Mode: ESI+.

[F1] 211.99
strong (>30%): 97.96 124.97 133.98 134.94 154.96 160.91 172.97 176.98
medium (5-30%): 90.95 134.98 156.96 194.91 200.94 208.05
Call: Reads as inorganic or metal-containing ion. Retention time: 3.5 min.

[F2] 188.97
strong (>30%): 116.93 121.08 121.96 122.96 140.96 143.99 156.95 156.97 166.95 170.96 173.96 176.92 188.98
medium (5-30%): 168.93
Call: Reads as inorganic or metal-containing ion. Retention time: 3.5 min.

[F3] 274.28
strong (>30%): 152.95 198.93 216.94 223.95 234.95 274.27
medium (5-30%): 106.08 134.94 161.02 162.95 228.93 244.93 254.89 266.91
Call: Best ion formula, uncertain: C16H36NO2+. A better scan would help confirm this. Retention time: 3.5 min.

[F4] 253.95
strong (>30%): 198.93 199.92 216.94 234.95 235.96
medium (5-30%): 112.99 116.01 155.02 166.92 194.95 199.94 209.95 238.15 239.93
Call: Reads as inorganic or metal-containing ion. Retention time: 3.6 min.

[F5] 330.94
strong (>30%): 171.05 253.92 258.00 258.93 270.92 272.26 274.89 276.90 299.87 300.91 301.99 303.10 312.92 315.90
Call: Reads as inorganic or metal-containing ion. Retention time: 3.7 min.

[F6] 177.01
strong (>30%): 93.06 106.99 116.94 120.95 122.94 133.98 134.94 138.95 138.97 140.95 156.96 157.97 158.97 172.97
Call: Reads as inorganic or metal-containing ion. Retention time: 3.8 min.

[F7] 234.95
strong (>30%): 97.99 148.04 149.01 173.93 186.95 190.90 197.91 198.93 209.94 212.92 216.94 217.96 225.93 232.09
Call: Reads as inorganic or metal-containing ion. Retention time: 4.3 min.

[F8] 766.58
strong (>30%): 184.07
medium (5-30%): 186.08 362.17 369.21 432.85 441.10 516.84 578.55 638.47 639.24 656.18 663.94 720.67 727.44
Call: Best ion formula, uncertain: C44H81NO7P+. A better scan would help confirm this. Retention time: 4.5 min.

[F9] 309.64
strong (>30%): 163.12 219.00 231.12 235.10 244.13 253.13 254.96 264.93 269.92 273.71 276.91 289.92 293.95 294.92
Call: Reads as inorganic or metal-containing ion. Retention time: 4.5 min.

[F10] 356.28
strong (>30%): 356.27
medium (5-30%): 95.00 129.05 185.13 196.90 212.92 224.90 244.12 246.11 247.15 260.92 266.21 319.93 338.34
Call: Best ion formula, uncertain: C18H39NNaO4+. This ion alone may not settle the call. Retention time: 4.6 min.

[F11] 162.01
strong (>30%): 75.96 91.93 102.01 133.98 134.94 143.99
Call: Reads as inorganic or metal-containing ion. Retention time: 4.7 min.

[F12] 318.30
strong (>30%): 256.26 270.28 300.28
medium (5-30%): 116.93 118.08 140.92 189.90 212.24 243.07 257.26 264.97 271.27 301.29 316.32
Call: Best ion formula, uncertain: C18H40NO3+. Retention time: 5.3 min.

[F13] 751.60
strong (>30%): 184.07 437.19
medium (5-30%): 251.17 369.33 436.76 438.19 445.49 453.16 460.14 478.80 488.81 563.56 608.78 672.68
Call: A weak lead: PC 32:0, C40H80NO8P, [M+NH4]+. Retention time: 5.5 min.

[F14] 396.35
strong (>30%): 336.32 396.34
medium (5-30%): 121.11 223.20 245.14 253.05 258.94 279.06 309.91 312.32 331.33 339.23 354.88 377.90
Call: Best ion formula, uncertain: C22H47NNaO3+. This ion alone may not settle the call. Retention time: 5.8 min.

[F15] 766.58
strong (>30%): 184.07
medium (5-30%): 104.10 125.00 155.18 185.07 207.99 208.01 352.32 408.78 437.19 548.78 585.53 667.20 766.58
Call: Best ion formula, uncertain: C44H81NO7P+. Class: Glycerophospholipids. Retention time: 6.0 min.

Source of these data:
Study organism: Bryozoan and Tunicates
Mass spectrometer: maXis
Preparation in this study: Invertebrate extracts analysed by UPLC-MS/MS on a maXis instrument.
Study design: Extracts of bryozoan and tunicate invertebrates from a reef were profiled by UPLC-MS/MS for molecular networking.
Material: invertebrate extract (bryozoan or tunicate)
Method: UPLC-MS/MS, maXis
Project: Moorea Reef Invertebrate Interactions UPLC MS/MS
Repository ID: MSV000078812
